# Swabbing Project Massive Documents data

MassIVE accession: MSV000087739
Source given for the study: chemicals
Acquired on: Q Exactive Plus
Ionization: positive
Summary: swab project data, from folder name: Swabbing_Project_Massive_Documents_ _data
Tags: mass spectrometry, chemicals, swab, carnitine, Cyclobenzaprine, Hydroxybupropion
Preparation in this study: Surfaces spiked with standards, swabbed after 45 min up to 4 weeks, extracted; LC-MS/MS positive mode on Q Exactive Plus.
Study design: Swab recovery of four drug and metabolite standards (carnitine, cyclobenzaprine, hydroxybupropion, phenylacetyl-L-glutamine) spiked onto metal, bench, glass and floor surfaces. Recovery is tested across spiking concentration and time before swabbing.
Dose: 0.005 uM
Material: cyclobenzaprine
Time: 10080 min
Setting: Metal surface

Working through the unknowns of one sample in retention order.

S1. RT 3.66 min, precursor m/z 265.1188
81.0704 | 436 = C6H9+
93.0703 | 791 = C7H9+
95.0496 | 536 = C6H7O+
95.0860 | 433 = C7H11+
99.0445 | 893 = C5H7O2+
105.0702 | 536 = C8H9+
107.0859 | 437 = C8H11+
109.0651 | 558 = C7H9O+
119.0858 | 541 = C9H11+
121.0649 | 414 = C8H9O+
121.1013 | 460 = C9H13+
123.0806 | 458 = C8H11O+
135.0805 | 492 = C9H11O+
137.0962 | 397 = C9H13O+
145.0650 | 400 = C10H9O+
145.1013 | 396 = C11H13+
149.0960 | 405 = C10H13O+
161.0963 | 476 = C11H13O+
173.0598 | 439 = C11H9O2+
205.0861 | 522 = C12H13O3+
205.1224 | 697
247.1325 | 1000
Call: Ion formula C13H17N2O4+; adduct and structure open. A better scan would help confirm this. (p = 0.98)

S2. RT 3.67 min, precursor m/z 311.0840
69.0341 | 692 = C4H5O+
71.0498 | 589 = C4H7O+
81.0705 | 805 = C6H9+
93.0703 | 1000 = C7H9+
95.0496 | 548 = C6H7O+
95.0860 | 787 = C7H11+
97.0653 | 643 = C6H9O+
99.0445 | 709 = C5H7O2+
105.0702 | 577 = C8H9+
107.0859 | 829 = C8H11+
109.0652 | 566 = C7H9O+
109.1015 | 642 = C8H13+
111.0808 | 534 = C7H11O+
121.1015 | 585 = C9H13+
123.0807 | 728 = C8H11O+
125.0599 | 953 = C7H9O2+
125.0963 | 872 = C8H13O+
137.0962 | 532 = C9H13O+
209.1172 | 827 = C10H15N3O2+•
225.1118 | 539 = C10H15N3O3+•
275.1642 | 537
293.1749 | 825
Call: [M+H]+ of C12H14N4O4S; probably Sulfadimethoxine, COc1cc(NS(=O)(=O)c2ccc(N)cc2)nc(OC)n1 or a near isomer. A better scan would help confirm this. (p = 0.81).
Possible structures for C12H14N4O4S [M+H]+ (probability): 35% Sulfadimethoxine, COc1cc(NS(=O)(=O)c2ccc(N)cc2)nc(OC)n1; 7% Sulfadoxine, COc1ncnc(NS(=O)(=O)c2ccc(N)cc2)c1OC; 5% sulphamoprine, COc1cc(OC)nc(NS(=O)(=O)c2ccc(N)cc2)n1; 53% something else

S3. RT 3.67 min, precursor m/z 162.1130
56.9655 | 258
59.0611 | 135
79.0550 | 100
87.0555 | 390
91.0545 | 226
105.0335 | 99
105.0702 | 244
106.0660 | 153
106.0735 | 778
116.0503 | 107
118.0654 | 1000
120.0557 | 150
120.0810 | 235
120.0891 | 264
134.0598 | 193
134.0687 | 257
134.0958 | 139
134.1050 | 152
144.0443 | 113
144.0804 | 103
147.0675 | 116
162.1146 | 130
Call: Ion formula C7H16NO3+; adduct and structure open. A better scan would help confirm this. Some main peaks are unassigned, so the spectrum may be mixed.

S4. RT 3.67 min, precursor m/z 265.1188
81.0704 | 488 = C6H9+
91.0546 | 409 = C7H7+
93.0703 | 702 = C7H9+
95.0496 | 579 = C6H7O+
95.0859 | 451 = C7H11+
99.0445 | 767 = C5H7O2+
105.0702 | 505 = C8H9+
107.0857 | 476 = C8H11+
109.0650 | 560 = C7H9O+
119.0858 | 537 = C9H11+
121.0287 | 387 = C7H5O2+
121.0650 | 450 = C8H9O+
123.0806 | 482 = C8H11O+
135.0804 | 508 = C9H11O+
145.0649 | 511 = C10H9O+
145.1013 | 447 = C11H13+
149.0960 | 427 = C10H13O+
173.0596 | 491 = C11H9O2+
187.1120 | 420
205.0861 | 447 = C12H13O3+
205.1222 | 626
247.1326 | 1000
Call: Ion formula C13H17N2O4+; adduct and structure open. Class: Carboxylic acids and derivatives. A better scan would help confirm this. (p = 0.98)

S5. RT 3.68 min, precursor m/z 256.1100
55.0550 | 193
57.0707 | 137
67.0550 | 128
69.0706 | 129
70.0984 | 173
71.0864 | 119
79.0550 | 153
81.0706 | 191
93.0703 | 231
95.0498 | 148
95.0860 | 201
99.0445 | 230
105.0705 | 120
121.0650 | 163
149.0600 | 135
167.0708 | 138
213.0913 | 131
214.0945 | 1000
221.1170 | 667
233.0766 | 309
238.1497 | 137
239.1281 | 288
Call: Low-mass fragments fit 105.0705 C8H9+, 95.0860 C7H11+, 95.0498 C6H7O+, 93.0703 C7H9+, 81.0706 C6H9+, 79.0550 C6H7+, 71.0864 C5H11+, 69.0706 C5H9+, 67.0550 C5H7+, 57.0707 C4H9+, 55.0550 C4H7+. No formula scored well. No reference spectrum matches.

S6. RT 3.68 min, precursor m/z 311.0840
69.0341 | 742 = C4H5O+
71.0498 | 569 = C4H7O+
81.0704 | 934 = C6H9+
93.0703 | 911 = C7H9+
95.0496 | 672 = C6H7O+
95.0860 | 865 = C7H11+
97.0652 | 672 = C6H9O+
99.0445 | 723 = C5H7O2+
105.0703 | 733 = C8H9+
107.0858 | 921 = C8H11+
109.0651 | 693 = C7H9O+
109.1015 | 597 = C8H13+
111.0807 | 619 = C7H11O+
119.0857 | 551 = C9H11+
121.1014 | 564 = C9H13+
123.0807 | 704 = C8H11O+
125.0600 | 1000 = C7H9O2+
125.0962 | 933 = C8H13O+
127.1119 | 558
209.1172 | 801 = C10H15N3O2+•
275.2001 | 578
293.1745 | 934
Call: [M+H]+ of C12H14N4O4S; probably Sulfadimethoxine, COc1cc(NS(=O)(=O)c2ccc(N)cc2)nc(OC)n1 or a near isomer. A better scan would help confirm this. (p = 0.79).
Possible structures for C12H14N4O4S [M+H]+ (probability): 35% Sulfadimethoxine, COc1cc(NS(=O)(=O)c2ccc(N)cc2)nc(OC)n1; 7% Sulfadoxine, COc1ncnc(NS(=O)(=O)c2ccc(N)cc2)c1OC; 5% sulphamoprine, COc1cc(OC)nc(NS(=O)(=O)c2ccc(N)cc2)n1; 53% something else

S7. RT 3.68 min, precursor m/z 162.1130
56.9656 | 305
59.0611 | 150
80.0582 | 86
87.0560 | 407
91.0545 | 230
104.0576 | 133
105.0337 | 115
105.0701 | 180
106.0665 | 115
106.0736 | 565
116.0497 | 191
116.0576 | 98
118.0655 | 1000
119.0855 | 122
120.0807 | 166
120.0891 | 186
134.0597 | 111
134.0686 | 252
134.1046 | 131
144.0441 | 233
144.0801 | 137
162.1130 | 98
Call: Ion formula C7H16NO3+; adduct and structure open. Some main peaks are unassigned, so the spectrum may be mixed.

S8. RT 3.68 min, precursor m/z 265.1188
81.0704 | 580 = C6H9+
91.0547 | 504 = C7H7+
93.0703 | 844 = C7H9+
95.0495 | 640 = C6H7O+
95.0860 | 544 = C7H11+
99.0445 | 885 = C5H7O2+
105.0703 | 624 = C8H9+
107.0859 | 525 = C8H11+
109.0651 | 669 = C7H9O+
119.0858 | 611 = C9H11+
121.0651 | 461 = C8H9O+
123.0805 | 546 = C8H11O+
135.0806 | 613 = C9H11O+
145.0650 | 640 = C10H9O+
145.1013 | 465 = C11H13+
159.1168 | 531 = C12H15+
173.0596 | 543 = C11H9O2+
187.1118 | 466
205.0861 | 550 = C12H13O3+
205.1223 | 554
207.1018 | 444 = C12H15O3+
247.1325 | 1000
Call: Ion formula C13H17N2O4+; adduct and structure open. A better scan would help confirm this. (p = 0.98)

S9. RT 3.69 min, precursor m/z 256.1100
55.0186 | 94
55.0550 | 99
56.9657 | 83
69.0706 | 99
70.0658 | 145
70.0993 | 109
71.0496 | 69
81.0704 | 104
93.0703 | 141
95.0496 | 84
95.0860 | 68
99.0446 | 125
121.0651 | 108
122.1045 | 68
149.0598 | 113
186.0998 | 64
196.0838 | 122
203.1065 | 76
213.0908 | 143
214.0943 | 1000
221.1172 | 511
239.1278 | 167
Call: Low-mass fragments fit 95.0860 C7H11+, 93.0703 C7H9+, 81.0704 C6H9+, 70.0658 C4H8N+, 69.0706 C5H9+, 55.0550 C4H7+, 55.0186 C3H3O+. No formula scored well. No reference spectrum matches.

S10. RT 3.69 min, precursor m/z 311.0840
69.0341 | 723 = C4H5O+
71.0498 | 581 = C4H7O+
81.0704 | 788 = C6H9+
93.0703 | 789 = C7H9+
95.0496 | 565 = C6H7O+
95.0860 | 826 = C7H11+
97.0653 | 558 = C6H9O+
99.0445 | 595 = C5H7O2+
105.0703 | 728 = C8H9+
107.0858 | 937 = C8H11+
109.0652 | 678 = C7H9O+
109.1014 | 567 = C8H13+
111.0807 | 561 = C7H11O+
119.0857 | 686 = C9H11+
121.1016 | 526 = C9H13+
123.0807 | 727 = C8H11O+
125.0600 | 871 = C7H9O2+
125.0962 | 1000 = C8H13O+
155.1068 | 487 = C9H15O2+
209.1170 | 705 = C10H15N3O2+•
275.1988 | 509
293.1732 | 733
Call: [M+H]+ of C12H14N4O4S; probably Sulfadimethoxine, COc1cc(NS(=O)(=O)c2ccc(N)cc2)nc(OC)n1 or a near isomer. A better scan would help confirm this. (p = 0.80).
Possible structures for C12H14N4O4S [M+H]+ (probability): 35% Sulfadimethoxine, COc1cc(NS(=O)(=O)c2ccc(N)cc2)nc(OC)n1; 7% Sulfadoxine, COc1ncnc(NS(=O)(=O)c2ccc(N)cc2)c1OC; 5% sulphamoprine, COc1cc(OC)nc(NS(=O)(=O)c2ccc(N)cc2)n1; 53% something else

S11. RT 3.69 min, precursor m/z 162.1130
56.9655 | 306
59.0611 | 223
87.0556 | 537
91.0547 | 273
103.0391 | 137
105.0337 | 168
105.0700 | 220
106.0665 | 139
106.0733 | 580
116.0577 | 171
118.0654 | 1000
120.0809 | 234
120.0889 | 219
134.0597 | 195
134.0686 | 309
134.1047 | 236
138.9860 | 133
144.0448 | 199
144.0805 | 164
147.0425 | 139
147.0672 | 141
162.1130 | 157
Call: Ion formula C7H16NO3+; adduct and structure open. Some main peaks are unassigned, so the spectrum may be mixed.

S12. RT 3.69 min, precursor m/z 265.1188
81.0704 | 482 = C6H9+
91.0546 | 401 = C7H7+
93.0703 | 619 = C7H9+
95.0496 | 609 = C6H7O+
99.0445 | 644 = C5H7O2+
105.0703 | 753 = C8H9+
107.0859 | 407 = C8H11+
109.0652 | 509 = C7H9O+
111.0444 | 639 = C6H7O2+
119.0858 | 702 = C9H11+
123.0806 | 389 = C8H11O+
131.0857 | 416 = C10H11+
135.0806 | 453 = C9H11O+
145.0648 | 511 = C10H9O+
145.1012 | 531 = C11H13+
147.0806 | 605 = C10H11O+
159.0804 | 448 = C11H11O+
159.1167 | 421 = C12H15+
187.1120 | 454
193.0860 | 467 = C11H13O3+
205.1223 | 583
247.1326 | 1000
Call: Ion formula C13H17N2O4+; adduct and structure open. Class: Carboxylic acids and derivatives. A better scan would help confirm this. (p = 0.98)

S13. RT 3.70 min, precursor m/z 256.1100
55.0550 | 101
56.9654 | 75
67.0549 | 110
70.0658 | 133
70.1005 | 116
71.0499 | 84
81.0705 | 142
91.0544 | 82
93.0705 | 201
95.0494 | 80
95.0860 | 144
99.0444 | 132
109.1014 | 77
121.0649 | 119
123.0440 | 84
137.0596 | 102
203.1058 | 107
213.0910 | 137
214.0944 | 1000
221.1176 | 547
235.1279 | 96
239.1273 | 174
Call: Low-mass fragments fit 109.1014 C8H13+, 95.0860 C7H11+, 93.0705 C7H9+, 91.0544 C7H7+, 81.0705 C6H9+, 71.0499 C4H7O+, 70.0658 C4H8N+, 67.0549 C5H7+, 55.0550 C4H7+. No formula scored well. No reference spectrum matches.

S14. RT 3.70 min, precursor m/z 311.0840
69.0341 | 503 = C4H5O+
71.0498 | 563 = C4H7O+
81.0705 | 737 = C6H9+
93.0704 | 764 = C7H9+
95.0859 | 646 = C7H11+
97.0653 | 526 = C6H9O+
99.0445 | 616 = C5H7O2+
105.0702 | 679 = C8H9+
107.0859 | 1000 = C8H11+
109.0651 | 705 = C7H9O+
111.0808 | 578 = C7H11O+
119.0857 | 756 = C9H11+
121.1016 | 427 = C9H13+
123.0807 | 587 = C8H11O+
125.0599 | 622 = C7H9O2+
125.0963 | 756 = C8H13O+
127.1118 | 431
133.1013 | 415 = C10H13+
147.1169 | 422
171.1169 | 487
209.1172 | 547 = C10H15N3O2+•
293.1735 | 550
Call: [M+H]+ of C12H14N4O4S; probably Sulfadimethoxine, COc1cc(NS(=O)(=O)c2ccc(N)cc2)nc(OC)n1 or a near isomer. A better scan would help confirm this. (p = 0.82).
Possible structures for C12H14N4O4S [M+H]+ (probability): 35% Sulfadimethoxine, COc1cc(NS(=O)(=O)c2ccc(N)cc2)nc(OC)n1; 7% Sulfadoxine, COc1ncnc(NS(=O)(=O)c2ccc(N)cc2)c1OC; 5% sulphamoprine, COc1cc(OC)nc(NS(=O)(=O)c2ccc(N)cc2)n1; 53% something else

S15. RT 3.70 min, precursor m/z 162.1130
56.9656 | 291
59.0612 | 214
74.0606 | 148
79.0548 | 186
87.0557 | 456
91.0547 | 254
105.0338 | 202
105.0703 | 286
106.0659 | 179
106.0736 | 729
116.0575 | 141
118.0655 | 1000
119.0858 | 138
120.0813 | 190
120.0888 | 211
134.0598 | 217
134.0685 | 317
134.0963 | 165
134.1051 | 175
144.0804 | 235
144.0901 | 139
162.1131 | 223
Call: Ion formula C7H16NO3+; adduct and structure open. A better scan would help confirm this. Some main peaks are unassigned, so the spectrum may be mixed.

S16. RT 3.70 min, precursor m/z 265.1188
81.0704 | 435 = C6H9+
91.0547 | 442 = C7H7+
93.0703 | 718 = C7H9+
95.0496 | 748 = C6H7O+
99.0445 | 584 = C5H7O2+
105.0703 | 843 = C8H9+
107.0859 | 422 = C8H11+
109.0651 | 497 = C7H9O+
111.0444 | 883 = C6H7O2+
119.0858 | 748 = C9H11+
121.0649 | 432 = C8H9O+
131.0858 | 465 = C10H11+
133.0647 | 455 = C9H9O+
145.1013 | 502 = C11H13+
147.0805 | 720 = C10H11O+
159.0805 | 529 = C11H11O+
159.1169 | 610 = C12H15+
175.0754 | 547 = C11H11O2+
187.1119 | 521
193.0861 | 801 = C11H13O3+
205.1222 | 480
247.1326 | 1000
Call: Ion formula C13H17N2O4+; adduct and structure open. (p = 0.93)

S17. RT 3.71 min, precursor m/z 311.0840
69.0342 | 423 = C4H5O+
71.0498 | 556 = C4H7O+
81.0705 | 679 = C6H9+
83.0498 | 428 = C5H7O+
93.0704 | 805 = C7H9+
95.0860 | 640 = C7H11+
97.0653 | 391 = C6H9O+
99.0445 | 670 = C5H7O2+
105.0703 | 713 = C8H9+
107.0859 | 1000 = C8H11+
109.0651 | 847 = C7H9O+
109.1015 | 469 = C8H13+
119.0858 | 863 = C9H11+
121.1014 | 392 = C9H13+
125.0599 | 414 = C7H9O2+
125.0962 | 727 = C8H13O+
133.1015 | 413 = C10H13+
145.1013 | 447
147.1169 | 435
171.1168 | 690
275.2000 | 438
293.1741 | 499
Call: [M+H]+ of C12H14N4O4S; probably Sulfadimethoxine, COc1cc(NS(=O)(=O)c2ccc(N)cc2)nc(OC)n1 or a near isomer. A better scan would help confirm this. (p = 0.84).
Possible structures for C12H14N4O4S [M+H]+ (probability): 35% Sulfadimethoxine, COc1cc(NS(=O)(=O)c2ccc(N)cc2)nc(OC)n1; 7% Sulfadoxine, COc1ncnc(NS(=O)(=O)c2ccc(N)cc2)c1OC; 5% sulphamoprine, COc1cc(OC)nc(NS(=O)(=O)c2ccc(N)cc2)n1; 53% something else

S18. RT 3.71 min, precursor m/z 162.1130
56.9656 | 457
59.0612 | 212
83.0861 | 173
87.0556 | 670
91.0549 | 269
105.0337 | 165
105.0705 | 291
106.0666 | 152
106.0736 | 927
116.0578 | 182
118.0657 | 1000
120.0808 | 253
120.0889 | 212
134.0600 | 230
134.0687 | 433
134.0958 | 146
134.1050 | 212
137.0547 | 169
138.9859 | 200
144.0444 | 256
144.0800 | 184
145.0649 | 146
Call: Ion formula C7H16NO3+; adduct and structure open. Some main peaks are unassigned, so the spectrum may be mixed.

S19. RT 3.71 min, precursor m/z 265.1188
91.0546 | 427 = C7H7+
93.0703 | 659 = C7H9+
95.0495 | 823 = C6H7O+
99.0445 | 669 = C5H7O2+
105.0702 | 817 = C8H9+
107.0859 | 428 = C8H11+
109.0651 | 542 = C7H9O+
111.0443 | 760 = C6H7O2+
119.0858 | 723 = C9H11+
121.0650 | 466 = C8H9O+
131.0855 | 479 = C10H11+
135.0805 | 520 = C9H11O+
145.1012 | 517 = C11H13+
147.0806 | 756 = C10H11O+
159.0805 | 542 = C11H11O+
159.1169 | 530 = C12H15+
161.0960 | 484 = C11H13O+
175.0754 | 588 = C11H11O2+
187.1117 | 505
193.0861 | 771 = C11H13O3+
205.1221 | 607
247.1325 | 1000
Call: Ion formula C13H17N2O4+; adduct and structure open. (p = 0.93)

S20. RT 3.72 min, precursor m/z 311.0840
71.0498 | 535 = C4H7O+
81.0704 | 593 = C6H9+
83.0497 | 417 = C5H7O+
93.0703 | 782 = C7H9+
95.0860 | 558 = C7H11+
99.0445 | 720 = C5H7O2+
105.0703 | 693 = C8H9+
107.0859 | 1000 = C8H11+
109.0651 | 779 = C7H9O+
109.1015 | 375 = C8H13+
119.0858 | 835 = C9H11+
125.0963 | 624 = C8H13O+
133.1013 | 473 = C10H13+
135.1170 | 358 = C10H15+
145.1012 | 393
147.1169 | 438
171.1168 | 792
175.1483 | 375
189.1275 | 399 = C11H15N3+•
193.1587 | 419
257.1898 | 368
275.2003 | 433
Call: [M+H]+ of C12H14N4O4S; probably Sulfadimethoxine, COc1cc(NS(=O)(=O)c2ccc(N)cc2)nc(OC)n1 or a near isomer. A better scan would help confirm this. (p = 0.82).
Possible structures for C12H14N4O4S [M+H]+ (probability): 35% Sulfadimethoxine, COc1cc(NS(=O)(=O)c2ccc(N)cc2)nc(OC)n1; 7% Sulfadoxine, COc1ncnc(NS(=O)(=O)c2ccc(N)cc2)c1OC; 5% sulphamoprine, COc1cc(OC)nc(NS(=O)(=O)c2ccc(N)cc2)n1; 53% something else

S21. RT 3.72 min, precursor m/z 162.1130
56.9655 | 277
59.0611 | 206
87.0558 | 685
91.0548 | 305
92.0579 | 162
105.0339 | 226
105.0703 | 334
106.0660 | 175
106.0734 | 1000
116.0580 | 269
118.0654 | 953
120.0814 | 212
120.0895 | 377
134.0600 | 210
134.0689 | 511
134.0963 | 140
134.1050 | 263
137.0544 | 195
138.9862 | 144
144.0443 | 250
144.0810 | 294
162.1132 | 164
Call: Ion formula C7H16NO3+; adduct and structure open. A better scan would help confirm this. Some main peaks are unassigned, so the spectrum may be mixed.

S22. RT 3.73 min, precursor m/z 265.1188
81.0704 | 417 = C6H9+
93.0704 | 734 = C7H9+
95.0496 | 629 = C6H7O+
99.0444 | 683 = C5H7O2+
105.0703 | 603 = C8H9+
107.0858 | 432 = C8H11+
109.0652 | 542 = C7H9O+
111.0443 | 488 = C6H7O2+
119.0857 | 658 = C9H11+
121.0650 | 407 = C8H9O+
131.0856 | 416 = C10H11+
135.0807 | 448 = C9H11O+
145.0648 | 414 = C10H9O+
145.1012 | 478 = C11H13+
147.0806 | 572 = C10H11O+
159.0804 | 384 = C11H11O+
159.1169 | 565 = C12H15+
161.0960 | 467 = C11H13O+
187.1119 | 441
193.0860 | 515 = C11H13O3+
205.1221 | 689
247.1326 | 1000
Call: Ion formula C13H17N2O4+; adduct and structure open. A better scan would help confirm this. (p = 0.98)
